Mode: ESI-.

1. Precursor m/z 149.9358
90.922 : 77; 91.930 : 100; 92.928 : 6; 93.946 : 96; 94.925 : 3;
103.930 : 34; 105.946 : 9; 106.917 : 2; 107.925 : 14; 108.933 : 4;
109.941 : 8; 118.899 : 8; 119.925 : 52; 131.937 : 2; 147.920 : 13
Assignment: Likely inorganic or metal-containing ion. (p = 0.80). Observed at 3.9 min. CE 21.5.

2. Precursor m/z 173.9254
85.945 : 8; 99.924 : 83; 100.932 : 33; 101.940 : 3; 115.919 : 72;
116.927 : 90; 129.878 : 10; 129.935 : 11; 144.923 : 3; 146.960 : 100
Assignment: Likely inorganic or metal-containing ion. (p = 0.80). Observed at 3.9 min. CE 21.5.

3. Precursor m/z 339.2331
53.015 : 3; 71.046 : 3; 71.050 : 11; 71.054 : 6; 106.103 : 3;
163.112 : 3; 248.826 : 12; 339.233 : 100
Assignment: The ion is C23H31O2-. This scan alone may not settle the call. Observed at 3.9 min. CE 21.5.

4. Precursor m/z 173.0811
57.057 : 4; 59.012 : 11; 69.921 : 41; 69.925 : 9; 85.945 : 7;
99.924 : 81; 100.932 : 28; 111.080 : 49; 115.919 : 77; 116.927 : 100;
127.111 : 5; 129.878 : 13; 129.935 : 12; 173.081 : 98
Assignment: Likely inorganic or metal-containing ion. (p = 0.80) The spectrum may be mixed. Observed at 3.9 min. CE 21.5.

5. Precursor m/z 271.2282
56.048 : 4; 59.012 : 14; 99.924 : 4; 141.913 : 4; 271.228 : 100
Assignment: Ion formula probably C16H31O3-. Observed at 3.9 min. CE 21.5.

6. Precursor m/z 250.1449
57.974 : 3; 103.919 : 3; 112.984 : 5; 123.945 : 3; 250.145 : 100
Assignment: Likely inorganic or metal-containing ion. This scan alone may not settle the call. (p = 0.78). Observed at 3.9 min. CE 21.5.

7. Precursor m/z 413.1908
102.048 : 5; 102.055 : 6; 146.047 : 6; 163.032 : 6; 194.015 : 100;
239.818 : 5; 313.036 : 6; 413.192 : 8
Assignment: Likely formula C23H30N2O3S ([M-H]-, ion C23H29N2O3S-). (p = 0.70). Observed at 3.9 min. CE 21.5.
Peak assignments: 413.192 C23H29N2O3S- precursor | 194.015 C8H6N2O2S-•
Structure candidates for C23H30N2O3S [M-H]-, most likely first: Cc1ccc2nc(S(=O)(=O)Cc3cc(C(C)(C)C)c(O)c(C(C)(C)C)c3)[nH]c2c1 (in silico) (0.15) | other (0.85)

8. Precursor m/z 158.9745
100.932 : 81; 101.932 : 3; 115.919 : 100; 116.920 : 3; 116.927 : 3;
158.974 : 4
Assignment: Likely inorganic or metal-containing ion. (p = 0.80). Observed at 3.9 min. CE 21.5.

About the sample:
Source: Solanum lycopersicum
Instrument: Thermo Q Exactive Plus Orbitrap
Preparation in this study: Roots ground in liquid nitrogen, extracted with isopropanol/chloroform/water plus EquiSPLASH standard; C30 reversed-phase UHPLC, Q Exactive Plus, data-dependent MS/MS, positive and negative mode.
Run details: material: roots; method: C30 reversed phase, negative mode; strain: Moneymaker; extract: isopropanol/chloroform/methanol lipid extraction; treatment: control (no waterlogging)
Dataset: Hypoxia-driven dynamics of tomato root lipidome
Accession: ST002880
